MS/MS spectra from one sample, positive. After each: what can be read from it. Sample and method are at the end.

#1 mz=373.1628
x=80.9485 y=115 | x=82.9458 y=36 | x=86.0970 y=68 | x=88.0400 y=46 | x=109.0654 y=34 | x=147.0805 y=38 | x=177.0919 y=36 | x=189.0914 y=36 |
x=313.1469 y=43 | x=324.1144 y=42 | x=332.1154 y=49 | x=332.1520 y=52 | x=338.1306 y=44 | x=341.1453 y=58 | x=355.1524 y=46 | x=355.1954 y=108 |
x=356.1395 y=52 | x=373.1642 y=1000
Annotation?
Neutral losses: H2O to 355.1524. By mass alone: 109.0654 C7H9O+, 88.0400 C3H6NO2+, 86.0970 C5H12N+. Possible markers: 86.0970 (leucine or isoleucine immonium). No confident formula. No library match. RT 61 s.

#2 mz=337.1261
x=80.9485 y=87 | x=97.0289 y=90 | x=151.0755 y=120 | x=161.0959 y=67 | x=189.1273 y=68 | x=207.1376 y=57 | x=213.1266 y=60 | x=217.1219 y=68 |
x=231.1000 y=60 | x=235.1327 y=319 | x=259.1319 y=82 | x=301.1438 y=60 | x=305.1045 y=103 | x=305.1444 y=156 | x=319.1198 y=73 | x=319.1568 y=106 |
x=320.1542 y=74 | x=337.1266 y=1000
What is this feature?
Best ion formula, uncertain: C15H22NaO7+. (p = 0.80). RT 62 s.
Fragment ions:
  m/z 337.1266 C15H22NaO7+ precursor
  m/z 259.1319 C14H20NaO3+
  m/z 235.1327 C14H19O3+
  m/z 231.1000 C12H16NaO3+
  m/z 213.1266 C13H18NaO+
  m/z 189.1273 C13H17O+
  m/z 161.0959 C11H13O+
  m/z 151.0755 C9H11O2+
  m/z 97.0289 C5H5O2+

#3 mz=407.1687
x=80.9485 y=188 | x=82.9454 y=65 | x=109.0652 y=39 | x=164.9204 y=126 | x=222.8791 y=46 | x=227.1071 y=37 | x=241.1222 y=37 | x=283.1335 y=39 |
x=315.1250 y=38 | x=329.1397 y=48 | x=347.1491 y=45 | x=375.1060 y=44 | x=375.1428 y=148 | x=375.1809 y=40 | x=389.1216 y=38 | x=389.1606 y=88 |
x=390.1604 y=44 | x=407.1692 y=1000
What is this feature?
Neutral losses: H2O to 389.1606, CH4O to 375.1428, C2H4O2 to 347.1491, C6H12O6 to 227.1071. By mass alone: 109.0652 C7H9O+. No confident formula. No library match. RT 65 s.

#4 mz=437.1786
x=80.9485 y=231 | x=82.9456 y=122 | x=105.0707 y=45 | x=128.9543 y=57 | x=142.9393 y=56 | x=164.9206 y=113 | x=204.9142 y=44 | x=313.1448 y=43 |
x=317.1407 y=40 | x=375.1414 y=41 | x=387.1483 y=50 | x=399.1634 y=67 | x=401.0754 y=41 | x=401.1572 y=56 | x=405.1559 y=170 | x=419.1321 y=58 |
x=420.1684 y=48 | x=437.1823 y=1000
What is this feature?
Best ion formula, uncertain: C20H30NaO9+. RT 66 s.

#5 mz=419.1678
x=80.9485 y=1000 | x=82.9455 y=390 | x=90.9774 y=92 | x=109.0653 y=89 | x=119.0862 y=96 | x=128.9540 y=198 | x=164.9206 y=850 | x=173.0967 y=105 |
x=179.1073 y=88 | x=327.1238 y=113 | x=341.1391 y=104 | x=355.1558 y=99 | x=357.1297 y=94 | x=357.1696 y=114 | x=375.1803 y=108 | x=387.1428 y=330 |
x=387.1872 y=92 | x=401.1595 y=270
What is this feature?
Neutral losses: H2O to 401.1595, CH4O to 387.1428, CO2 to 375.1803. By mass alone: 119.0862 C9H11+, 109.0653 C7H9O+. No confident formula. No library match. RT 66 s.

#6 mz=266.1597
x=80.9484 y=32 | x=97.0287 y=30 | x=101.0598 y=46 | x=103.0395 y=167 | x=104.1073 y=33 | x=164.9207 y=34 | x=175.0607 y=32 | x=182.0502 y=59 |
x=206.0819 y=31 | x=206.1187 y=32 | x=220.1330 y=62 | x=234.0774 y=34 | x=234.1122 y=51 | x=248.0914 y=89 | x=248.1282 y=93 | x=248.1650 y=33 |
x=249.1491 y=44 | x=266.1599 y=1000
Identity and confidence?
Best ion formula, uncertain: C11H24NO6+. The call may need more than this one scan. RT 69 s.

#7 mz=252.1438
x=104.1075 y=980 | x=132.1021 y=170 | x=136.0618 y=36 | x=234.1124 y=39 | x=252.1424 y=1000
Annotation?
By mass alone: 104.1075 C5H14NO+. Possible markers: 104.1075 (choline). Tentative formulas, best first: C10H22NO6+, score 0.54. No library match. RT 69 s.

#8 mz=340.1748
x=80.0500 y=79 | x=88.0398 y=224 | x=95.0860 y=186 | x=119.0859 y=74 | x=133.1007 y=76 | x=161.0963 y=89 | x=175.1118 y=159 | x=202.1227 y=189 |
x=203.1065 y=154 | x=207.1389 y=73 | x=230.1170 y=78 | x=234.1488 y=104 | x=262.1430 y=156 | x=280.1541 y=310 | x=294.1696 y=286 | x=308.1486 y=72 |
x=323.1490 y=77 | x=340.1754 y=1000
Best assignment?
Likely formula C17H25NO6 ([M+H]+, ion C17H26NO6+). Likely class: Carboxylic acids and derivatives. (p = 0.89). RT 73 s.
Fragment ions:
  m/z 340.1754 C17H26NO6+ precursor
  m/z 323.1490 C17H23O6+
  m/z 280.1541 C15H22NO4+
  m/z 234.1488 C14H20NO2+
  m/z 207.1389 C13H19O2+
  m/z 203.1065 C13H15O2+
  m/z 202.1227 C13H16NO+
  m/z 175.1118 C12H15O+
  m/z 161.0963 C11H13O+
  m/z 133.1007 C10H13+
  m/z 119.0859 C9H11+
  m/z 95.0860 C7H11+
  m/z 88.0398 C3H6NO2+
  m/z 80.0500 C5H6N+

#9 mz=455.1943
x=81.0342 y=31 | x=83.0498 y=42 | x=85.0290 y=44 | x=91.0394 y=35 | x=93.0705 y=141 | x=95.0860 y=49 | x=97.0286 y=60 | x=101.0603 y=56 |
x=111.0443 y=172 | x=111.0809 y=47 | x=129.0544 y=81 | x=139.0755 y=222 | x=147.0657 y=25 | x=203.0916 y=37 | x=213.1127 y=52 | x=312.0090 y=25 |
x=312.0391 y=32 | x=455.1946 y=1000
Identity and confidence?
By mass alone: 111.0809 C7H11O+, 111.0443 C6H7O2+, 101.0603 C5H9O2+, 95.0860 C7H11+, 93.0705 C7H9+, 91.0394 C3H7O3+, 85.0290 C4H5O2+, 83.0498 C5H7O+, 81.0342 C5H5O+. Tentative formulas, best first: C26H28N2NaO4+, score 0.10. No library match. RT 96 s.

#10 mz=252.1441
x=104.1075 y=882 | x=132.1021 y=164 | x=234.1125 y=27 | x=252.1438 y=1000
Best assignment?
Likely formula C10H22NO6 ([M]+, ion C10H22NO6+). (p = 0.80). RT 132 s.
Candidates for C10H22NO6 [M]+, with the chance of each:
  C[N+](C)(C)CCOC(=O)C(O)C(O)C(O)CO (in silico) (0.20)
  not listed (0.80)
Fragment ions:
  m/z 252.1438 C10H22NO6+ precursor
  m/z 132.1021 C6H14NO2+
  m/z 104.1075 C5H14NO+

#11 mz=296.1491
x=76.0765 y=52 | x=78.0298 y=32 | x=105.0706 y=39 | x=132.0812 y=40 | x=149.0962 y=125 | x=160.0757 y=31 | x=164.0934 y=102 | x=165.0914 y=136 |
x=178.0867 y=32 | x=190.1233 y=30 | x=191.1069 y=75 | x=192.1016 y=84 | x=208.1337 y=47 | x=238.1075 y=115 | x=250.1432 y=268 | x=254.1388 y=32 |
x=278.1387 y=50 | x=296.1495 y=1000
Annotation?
Likely formula C15H21NO5 ([M+H]+, ion C15H22NO5+). (p = 0.86). RT 146 s.
Fragment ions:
  m/z 296.1495 C15H22NO5+ precursor
  m/z 278.1387 C15H20NO4+
  m/z 254.1388 C13H20NO4+
  m/z 238.1075 C12H16NO4+
  m/z 208.1337 C12H18NO2+
  m/z 191.1069 C12H15O2+
  m/z 190.1233 C12H16NO+
  m/z 178.0867 C10H12NO2+
  m/z 165.0914 C10H13O2+
  m/z 160.0757 C10H10NO+
  m/z 149.0962 C10H13O+
  m/z 132.0812 C9H10N+
  m/z 105.0706 C8H9+
  m/z 76.0765 C3H10NO+

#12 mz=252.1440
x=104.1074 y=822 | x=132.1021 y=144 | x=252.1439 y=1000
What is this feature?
Likely formula C10H22NO6 ([M]+, ion C10H22NO6+). (p = 0.80). RT 174 s.
Candidates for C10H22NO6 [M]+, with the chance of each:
  C[N+](C)(C)CCOC(=O)C(O)C(O)C(O)CO (in silico) (0.20)
  not listed (0.80)
Fragment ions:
  m/z 252.1439 C10H22NO6+ precursor
  m/z 132.1021 C6H14NO2+
  m/z 104.1074 C5H14NO+

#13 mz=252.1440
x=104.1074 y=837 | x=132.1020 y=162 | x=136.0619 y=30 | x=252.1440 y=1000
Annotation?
Likely formula C10H22NO6 ([M]+, ion C10H22NO6+). (p = 0.80). RT 211 s.
Candidates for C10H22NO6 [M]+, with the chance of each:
  C[N+](C)(C)CCOC(=O)C(O)C(O)C(O)CO (in silico) (0.20)
  not listed (0.80)
Fragment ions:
  m/z 252.1440 C10H22NO6+ precursor
  m/z 132.1020 C6H14NO2+
  m/z 104.1074 C5H14NO+

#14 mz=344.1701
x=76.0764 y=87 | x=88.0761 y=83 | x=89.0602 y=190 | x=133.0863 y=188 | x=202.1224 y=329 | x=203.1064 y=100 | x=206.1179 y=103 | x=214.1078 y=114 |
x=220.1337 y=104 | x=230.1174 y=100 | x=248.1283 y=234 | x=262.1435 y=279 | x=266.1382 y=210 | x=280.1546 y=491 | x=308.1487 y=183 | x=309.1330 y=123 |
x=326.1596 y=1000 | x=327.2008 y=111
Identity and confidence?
Neutral losses: CH2O2 + H2O to 280.1546. By mass alone: 133.0863 C6H13O3+, 89.0602 C4H9O2+, 88.0761 C4H10NO+, 76.0764 C3H10NO+. Possible markers: 133.0863 (polyethylene glycol unit), 89.0602 (polyethylene glycol unit). No confident formula. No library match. RT 252 s.

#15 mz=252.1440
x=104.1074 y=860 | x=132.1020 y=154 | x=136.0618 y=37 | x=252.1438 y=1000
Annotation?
Likely formula C10H22NO6 ([M]+, ion C10H22NO6+). (p = 0.80). RT 253 s.
Candidates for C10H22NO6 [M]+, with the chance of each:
  C[N+](C)(C)CCOC(=O)C(O)C(O)C(O)CO (in silico) (0.20)
  not listed (0.80)
Fragment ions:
  m/z 252.1438 C10H22NO6+ precursor
  m/z 136.0618 C4H10NO4+
  m/z 132.1020 C6H14NO2+
  m/z 104.1074 C5H14NO+

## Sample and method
Source given for the study: environmental samples
Mass spectrometer: Q Exactive
Preparation in this study: Solid-phase extracted (PPL) seawater DOM; native spray infusion with or without metal mix (Fe) addition; Q Exactive.
Treatment: no metal added
Setting: California Current Ecosystem surface seawater
Method: native electrospray, Q Exactive
Material: surface seawater DOM (PPL extract)
Project: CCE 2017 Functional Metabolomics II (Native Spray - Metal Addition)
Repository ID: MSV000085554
